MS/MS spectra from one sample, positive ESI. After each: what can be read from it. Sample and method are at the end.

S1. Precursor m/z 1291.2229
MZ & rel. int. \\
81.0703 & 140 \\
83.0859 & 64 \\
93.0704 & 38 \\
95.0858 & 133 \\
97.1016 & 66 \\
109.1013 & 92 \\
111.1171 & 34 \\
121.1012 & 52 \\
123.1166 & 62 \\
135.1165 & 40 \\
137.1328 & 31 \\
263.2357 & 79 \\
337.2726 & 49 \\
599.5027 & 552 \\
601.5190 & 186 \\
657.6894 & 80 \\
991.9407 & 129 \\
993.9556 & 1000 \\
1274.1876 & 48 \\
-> By mass alone: 123.1166 C9H15+, 121.1012 C9H13+, 109.1013 C8H13+, 97.1016 C7H13+, 95.0858 C7H11+, 83.0859 C6H11+, 81.0703 C6H9+. tR 1138 s. Collision energy 25.

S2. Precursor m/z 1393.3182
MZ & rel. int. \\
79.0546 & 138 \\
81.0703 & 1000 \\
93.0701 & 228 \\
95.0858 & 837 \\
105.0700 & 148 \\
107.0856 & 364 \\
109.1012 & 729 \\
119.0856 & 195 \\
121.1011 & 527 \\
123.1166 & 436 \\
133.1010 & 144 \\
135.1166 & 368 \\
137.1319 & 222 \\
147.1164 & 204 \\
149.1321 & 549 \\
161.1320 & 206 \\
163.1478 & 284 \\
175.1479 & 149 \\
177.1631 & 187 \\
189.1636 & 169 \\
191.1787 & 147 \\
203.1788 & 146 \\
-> By mass alone: 163.1478 C12H19+, 161.1320 C12H17+, 149.1321 C11H17+, 147.1164 C11H15+, 135.1166 C10H15+, 133.1010 C10H13+, 123.1166 C9H15+, 121.1011 C9H13+, 119.0856 C9H11+, 109.1012 C8H13+, 107.0856 C8H11+, 105.0700 C8H9+, 95.0858 C7H11+, 93.0701 C7H9+, 81.0703 C6H9+, 79.0546 C6H7+. tR 1144 s. Collision energy 25.

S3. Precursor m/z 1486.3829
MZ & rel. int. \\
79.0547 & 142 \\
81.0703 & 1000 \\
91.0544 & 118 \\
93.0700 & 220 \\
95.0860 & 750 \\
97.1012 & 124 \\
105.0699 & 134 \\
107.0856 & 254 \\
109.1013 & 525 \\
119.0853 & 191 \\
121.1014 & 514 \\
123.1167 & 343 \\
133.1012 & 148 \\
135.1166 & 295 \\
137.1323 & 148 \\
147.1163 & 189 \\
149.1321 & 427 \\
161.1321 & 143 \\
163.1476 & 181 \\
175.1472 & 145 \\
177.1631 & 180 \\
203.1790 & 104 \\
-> By mass alone: 161.1321 C12H17+, 149.1321 C11H17+, 137.1323 C10H17+, 135.1166 C10H15+, 133.1012 C10H13+, 123.1167 C9H15+, 121.1014 C9H13+, 119.0853 C9H11+, 109.1013 C8H13+, 107.0856 C8H11+, 105.0699 C8H9+, 97.1012 C7H13+, 95.0860 C7H11+, 93.0700 C7H9+, 91.0544 C7H7+, 81.0703 C6H9+, 79.0547 C6H7+. tR 1145 s. Collision energy 25.

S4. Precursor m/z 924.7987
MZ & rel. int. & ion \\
81.0704 & 458 & C6H9+ \\
83.0861 & 199 & C6H11+ \\
88.1125 & 241 &  \\
91.0544 & 192 & C7H7+ \\
95.0858 & 504 & C7H11+ \\
97.1014 & 215 & C7H13+ \\
109.1013 & 314 & C8H13+ \\
121.1013 & 284 & C9H13+ \\
123.1169 & 245 & C9H15+ \\
133.1010 & 196 & C10H13+ \\
135.1168 & 199 & C10H15+ \\
203.1798 & 232 & C15H23+ \\
339.2888 & 197 & C21H39O3+ \\
575.5013 & 267 &  \\
577.5158 & 415 &  \\
579.5320 & 1000 &  \\
601.5186 & 230 & C39H69O4+ \\
603.5331 & 730 & C39H71O4+ \\
623.4996 & 236 &  \\
625.5176 & 559 & C41H69O4+ \\
627.5331 & 519 & C41H71O4+ \\
651.5328 & 476 & C43H71O4+ \\
-> Composition C59H106NO6+; not identified further. Likely class: Glycerolipids. Estimated probability 0.98. tR 1146 s. Collision energy 25.

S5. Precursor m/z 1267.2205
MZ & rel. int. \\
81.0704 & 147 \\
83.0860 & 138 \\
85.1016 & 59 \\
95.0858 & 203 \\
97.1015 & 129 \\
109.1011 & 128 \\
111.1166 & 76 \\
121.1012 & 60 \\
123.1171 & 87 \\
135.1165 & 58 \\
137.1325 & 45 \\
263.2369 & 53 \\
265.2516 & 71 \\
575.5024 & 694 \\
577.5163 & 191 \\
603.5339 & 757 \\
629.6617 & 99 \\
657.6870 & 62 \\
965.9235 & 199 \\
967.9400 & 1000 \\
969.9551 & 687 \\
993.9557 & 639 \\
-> By mass alone: 135.1165 C10H15+, 123.1171 C9H15+, 121.1012 C9H13+, 111.1166 C8H15+, 109.1011 C8H13+, 97.1015 C7H13+, 95.0858 C7H11+, 85.1016 C6H13+, 83.0860 C6H11+, 81.0704 C6H9+. tR 1146 s. Collision energy 25.

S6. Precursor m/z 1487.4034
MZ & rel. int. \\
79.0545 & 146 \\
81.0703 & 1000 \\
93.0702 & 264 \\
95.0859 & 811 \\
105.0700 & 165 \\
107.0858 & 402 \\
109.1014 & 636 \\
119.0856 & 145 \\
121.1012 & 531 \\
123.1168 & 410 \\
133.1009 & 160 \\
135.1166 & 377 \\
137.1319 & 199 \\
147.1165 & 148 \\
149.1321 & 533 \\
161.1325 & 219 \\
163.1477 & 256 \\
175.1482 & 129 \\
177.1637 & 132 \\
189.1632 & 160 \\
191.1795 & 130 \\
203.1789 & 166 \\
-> By mass alone: 163.1477 C12H19+, 161.1325 C12H17+, 149.1321 C11H17+, 147.1165 C11H15+, 135.1166 C10H15+, 133.1009 C10H13+, 123.1168 C9H15+, 121.1012 C9H13+, 119.0856 C9H11+, 109.1014 C8H13+, 107.0858 C8H11+, 105.0700 C8H9+, 95.0859 C7H11+, 93.0702 C7H9+, 81.0703 C6H9+, 79.0545 C6H7+. tR 1153 s. Collision energy 25.

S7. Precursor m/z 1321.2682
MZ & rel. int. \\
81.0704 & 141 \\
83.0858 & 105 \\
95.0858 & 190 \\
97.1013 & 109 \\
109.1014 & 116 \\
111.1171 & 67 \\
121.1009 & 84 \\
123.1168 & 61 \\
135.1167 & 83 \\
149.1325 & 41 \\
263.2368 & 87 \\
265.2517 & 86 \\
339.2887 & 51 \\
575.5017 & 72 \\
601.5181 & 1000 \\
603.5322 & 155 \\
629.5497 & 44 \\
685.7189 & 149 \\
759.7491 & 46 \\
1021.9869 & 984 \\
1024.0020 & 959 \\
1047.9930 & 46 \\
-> By mass alone: 135.1167 C10H15+, 123.1168 C9H15+, 121.1009 C9H13+, 111.1171 C8H15+, 109.1014 C8H13+, 97.1013 C7H13+, 95.0858 C7H11+, 83.0858 C6H11+, 81.0704 C6H9+. tR 1154 s. Collision energy 25.

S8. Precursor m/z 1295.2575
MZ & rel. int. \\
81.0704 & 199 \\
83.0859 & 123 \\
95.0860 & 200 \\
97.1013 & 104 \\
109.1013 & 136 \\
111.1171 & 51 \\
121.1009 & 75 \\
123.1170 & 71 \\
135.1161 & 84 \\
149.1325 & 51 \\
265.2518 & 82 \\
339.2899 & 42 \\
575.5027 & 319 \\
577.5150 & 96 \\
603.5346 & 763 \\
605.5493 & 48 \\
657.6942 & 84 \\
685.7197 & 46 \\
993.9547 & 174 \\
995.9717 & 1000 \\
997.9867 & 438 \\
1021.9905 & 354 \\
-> By mass alone: 149.1325 C11H17+, 123.1170 C9H15+, 121.1009 C9H13+, 111.1171 C8H15+, 109.1013 C8H13+, 97.1013 C7H13+, 95.0860 C7H11+, 83.0859 C6H11+, 81.0704 C6H9+. tR 1154 s. Collision energy 25.

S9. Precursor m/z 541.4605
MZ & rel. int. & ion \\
83.0860 & 100 & C6H11+ \\
89.0599 & 163 &  \\
95.0494 & 634 & C6H7O+ \\
95.0863 & 187 & C7H11+ \\
109.0653 & 147 & C7H9O+ \\
109.1015 & 141 & C8H13+ \\
119.0855 & 117 & C9H11+ \\
121.1013 & 139 & C9H13+ \\
123.1172 & 150 & C9H15+ \\
145.1015 & 109 & C11H13+ \\
149.1329 & 104 & C11H17+ \\
159.1176 & 106 & C12H15+ \\
173.1332 & 124 & C13H17+ \\
175.1485 & 232 & C13H19+ \\
177.1642 & 93 & C13H21+ \\
197.1332 & 221 & C15H17+ \\
211.1487 & 238 & C16H19+ \\
215.1797 & 280 & C16H23+ \\
256.2638 & 90 &  \\
267.2099 & 1000 &  \\
285.2200 & 621 &  \\
541.4604 & 90 & C36H61O3+ precursor \\
-> Composition C36H61O3+; not identified further. Estimated probability 0.91. tR 1154 s. Collision energy 25.

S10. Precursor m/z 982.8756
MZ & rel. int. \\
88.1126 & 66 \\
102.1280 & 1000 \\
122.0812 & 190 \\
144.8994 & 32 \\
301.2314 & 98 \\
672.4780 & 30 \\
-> By mass alone: 122.0812 C4H12NO3+, 102.1280 C6H16N+, 88.1126 C5H14N+. tR 1169 s. Collision energy 25.

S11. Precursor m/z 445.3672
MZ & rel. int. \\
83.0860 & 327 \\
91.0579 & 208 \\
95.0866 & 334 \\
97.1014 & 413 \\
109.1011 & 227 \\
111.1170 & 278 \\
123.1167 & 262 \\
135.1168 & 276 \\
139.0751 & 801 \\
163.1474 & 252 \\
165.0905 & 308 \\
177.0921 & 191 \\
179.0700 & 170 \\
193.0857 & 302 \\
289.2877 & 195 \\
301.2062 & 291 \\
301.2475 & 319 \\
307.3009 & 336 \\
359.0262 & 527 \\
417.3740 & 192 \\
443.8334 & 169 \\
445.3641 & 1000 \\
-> Mass differences fit CO to 417.3740. By mass alone: 135.1168 C10H15+, 123.1167 C9H15+, 111.1170 C8H15+, 109.1011 C8H13+, 97.1014 C7H13+, 83.0860 C6H11+. tR 1170 s. Collision energy 25.

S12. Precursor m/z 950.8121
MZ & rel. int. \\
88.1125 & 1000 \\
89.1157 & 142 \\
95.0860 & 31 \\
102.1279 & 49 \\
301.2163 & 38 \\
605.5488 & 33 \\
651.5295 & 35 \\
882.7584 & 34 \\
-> Composition C61H108NO6+; not identified further. This scan alone may not settle the call. Estimated probability 0.92. The spectrum may be mixed. tR 1185 s. Collision energy 25.

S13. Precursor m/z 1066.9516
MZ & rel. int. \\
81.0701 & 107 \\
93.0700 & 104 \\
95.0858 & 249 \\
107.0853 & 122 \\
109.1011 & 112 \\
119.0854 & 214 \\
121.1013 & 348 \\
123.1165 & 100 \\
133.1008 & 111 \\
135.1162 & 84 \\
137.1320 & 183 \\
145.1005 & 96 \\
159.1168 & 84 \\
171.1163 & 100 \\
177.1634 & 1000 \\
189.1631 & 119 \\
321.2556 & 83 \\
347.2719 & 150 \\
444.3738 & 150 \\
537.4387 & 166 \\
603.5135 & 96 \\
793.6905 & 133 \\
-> By mass alone: 159.1168 C12H15+, 137.1320 C10H17+, 133.1008 C10H13+, 123.1165 C9H15+, 121.1013 C9H13+, 119.0854 C9H11+, 109.1011 C8H13+, 107.0853 C8H11+, 95.0858 C7H11+, 93.0700 C7H9+, 81.0701 C6H9+. tR 1197 s. Collision energy 25.

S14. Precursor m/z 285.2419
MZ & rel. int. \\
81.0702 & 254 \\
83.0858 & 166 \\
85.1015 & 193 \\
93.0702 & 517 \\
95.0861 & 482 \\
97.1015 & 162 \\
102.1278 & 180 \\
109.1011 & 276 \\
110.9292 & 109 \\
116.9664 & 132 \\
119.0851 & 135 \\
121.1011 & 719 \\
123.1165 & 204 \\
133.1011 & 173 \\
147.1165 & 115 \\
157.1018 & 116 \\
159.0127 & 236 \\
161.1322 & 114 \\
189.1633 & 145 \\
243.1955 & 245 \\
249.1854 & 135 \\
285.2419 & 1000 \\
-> Mass differences fit C3H6 to 243.1955. By mass alone: 123.1165 C9H15+, 109.1011 C8H13+, 97.1015 C7H13+, 95.0861 C7H11+, 85.1015 C6H13+, 83.0858 C6H11+, 81.0702 C6H9+. The spectrum may be mixed. tR 1198 s. Collision energy 25.

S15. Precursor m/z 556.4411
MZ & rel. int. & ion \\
89.0600 & 896 & C4H9O2+ \\
133.0859 & 1000 & C6H13O3+ \\
164.0947 & 107 &  \\
177.1120 & 319 & C8H17O4+ \\
207.8856 & 124 &  \\
260.0827 & 119 &  \\
285.2418 & 334 & C17H33O3+ \\
301.2170 & 387 & C20H29O2+ \\
311.2569 & 265 &  \\
311.2943 & 129 &  \\
371.2279 & 492 & C16H35O9+ \\
521.4578 & 404 &  \\
-> Tentatively Octaethylene glycol monododecyl ether, CCCCCCCCCCCCOCCOCCOCCOCCOCCOCCOCCOCCO or a related isomer (C28H58O9, [M+NH4]+). Estimated probability 0.52. tR 1206 s. Collision energy 25.
Ranked candidates for C28H58O9 [M+NH4]+: Octaethylene glycol monododecyl ether, CCCCCCCCCCCCOCCOCCOCCOCCOCCOCCOCCOCCO, p=0.41; other, p=0.59

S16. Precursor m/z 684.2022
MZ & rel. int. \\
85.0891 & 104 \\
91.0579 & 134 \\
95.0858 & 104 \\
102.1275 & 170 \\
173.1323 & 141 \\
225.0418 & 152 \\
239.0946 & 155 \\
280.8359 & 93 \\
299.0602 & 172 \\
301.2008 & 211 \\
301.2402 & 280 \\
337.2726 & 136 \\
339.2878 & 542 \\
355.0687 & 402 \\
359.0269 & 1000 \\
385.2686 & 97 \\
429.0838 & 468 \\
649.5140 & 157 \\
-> Reads as siloxane background ion. Estimated probability 0.95. tR 1209 s. Collision energy 25.

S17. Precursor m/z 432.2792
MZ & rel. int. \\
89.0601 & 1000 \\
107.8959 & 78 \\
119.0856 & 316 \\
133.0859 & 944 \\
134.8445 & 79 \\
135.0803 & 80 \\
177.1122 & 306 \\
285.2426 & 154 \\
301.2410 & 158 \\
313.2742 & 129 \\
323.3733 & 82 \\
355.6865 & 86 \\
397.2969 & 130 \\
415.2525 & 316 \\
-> By mass alone: 119.0856 C9H11+, 89.0601 C4H9O2+. tR 1216 s. Collision energy 25.

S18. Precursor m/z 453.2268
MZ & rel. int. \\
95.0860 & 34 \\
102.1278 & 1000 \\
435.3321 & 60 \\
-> By mass alone: 102.1278 C6H16N+. tR 1221 s. Collision energy 25.

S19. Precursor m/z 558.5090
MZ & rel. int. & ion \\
89.0601 & 616 &  \\
95.0860 & 368 & C7H11+ \\
102.1280 & 249 &  \\
133.0859 & 482 &  \\
140.1436 & 631 &  \\
153.9034 & 226 &  \\
221.1383 & 260 &  \\
226.9068 & 604 &  \\
285.2423 & 737 & C17H33O3+ \\
301.2380 & 567 & C17H33O4+ \\
313.2364 & 356 &  \\
313.2726 & 612 &  \\
375.0624 & 255 &  \\
523.4693 & 1000 &  \\
-> Tentative composition C33H68NO5+. Likely class: Glycerolipids. Estimated probability 0.76. tR 1225 s. Collision energy 25.

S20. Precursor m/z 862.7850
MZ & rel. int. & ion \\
81.0700 & 160 & C6H9+ \\
83.0858 & 104 & C6H11+ \\
85.1014 & 66 & C6H13+ \\
95.0854 & 239 & C7H11+ \\
97.1013 & 104 & C7H13+ \\
102.1274 & 106 &  \\
109.1012 & 111 & C8H13+ \\
123.1162 & 104 & C9H15+ \\
184.0732 & 57 &  \\
239.2371 & 62 & C16H31O+ \\
253.2534 & 63 & C17H33O+ \\
263.2351 & 71 &  \\
561.4847 & 97 &  \\
563.5019 & 72 & C36H67O4+ \\
565.5171 & 1000 &  \\
575.5029 & 803 & C37H67O4+ \\
577.5121 & 115 &  \\
578.5227 & 60 &  \\
579.5358 & 74 & C37H71O4+ \\
580.5367 & 67 &  \\
589.5181 & 673 & C38H69O4+ \\
603.5300 & 100 &  \\
-> Composition C54H104NO6+; not identified further. Likely class: Glycerolipids. Estimated probability 1.00. tR 1227 s. Collision energy 25.

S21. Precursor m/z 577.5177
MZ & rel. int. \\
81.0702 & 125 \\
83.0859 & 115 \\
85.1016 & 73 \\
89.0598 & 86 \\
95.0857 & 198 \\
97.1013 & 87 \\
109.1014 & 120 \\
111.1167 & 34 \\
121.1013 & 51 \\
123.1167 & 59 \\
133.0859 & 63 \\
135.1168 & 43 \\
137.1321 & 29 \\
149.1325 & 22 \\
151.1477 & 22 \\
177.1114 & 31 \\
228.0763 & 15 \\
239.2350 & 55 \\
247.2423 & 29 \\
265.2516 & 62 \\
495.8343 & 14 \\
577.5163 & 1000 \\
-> By mass alone: 151.1477 C11H19+, 149.1325 C11H17+, 137.1321 C10H17+, 135.1168 C10H15+, 123.1167 C9H15+, 121.1013 C9H13+, 111.1167 C8H15+, 109.1014 C8H13+, 97.1013 C7H13+, 95.0857 C7H11+, 89.0598 C4H9O2+, 85.1016 C6H13+, 83.0859 C6H11+, 81.0702 C6H9+. tR 1229 s. Collision energy 25.

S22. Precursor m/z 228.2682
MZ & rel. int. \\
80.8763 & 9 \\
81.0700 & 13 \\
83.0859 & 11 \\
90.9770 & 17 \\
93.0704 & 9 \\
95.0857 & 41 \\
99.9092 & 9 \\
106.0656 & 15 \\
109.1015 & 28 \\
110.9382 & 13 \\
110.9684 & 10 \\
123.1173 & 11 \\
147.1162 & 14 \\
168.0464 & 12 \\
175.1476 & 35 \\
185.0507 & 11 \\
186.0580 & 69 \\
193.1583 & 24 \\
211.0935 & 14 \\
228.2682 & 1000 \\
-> Tentative composition C15H34N+. The call may need more than this one scan. The spectrum may be mixed. tR 1229 s. Collision energy 25.

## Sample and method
Organism: Mus musculus
Instrument: Thermo Q Exactive Plus Orbitrap
Sample: treatment: 24 h fasting then N-acetylcysteine; material: liver; time: 3 h NAC; method: positive mode, reversed phase C18; genotype: wild type; chromatography: Reversed phase; ACQUITY UPLC CSH C18 (100 x 2.1mm,1.7um)
Title: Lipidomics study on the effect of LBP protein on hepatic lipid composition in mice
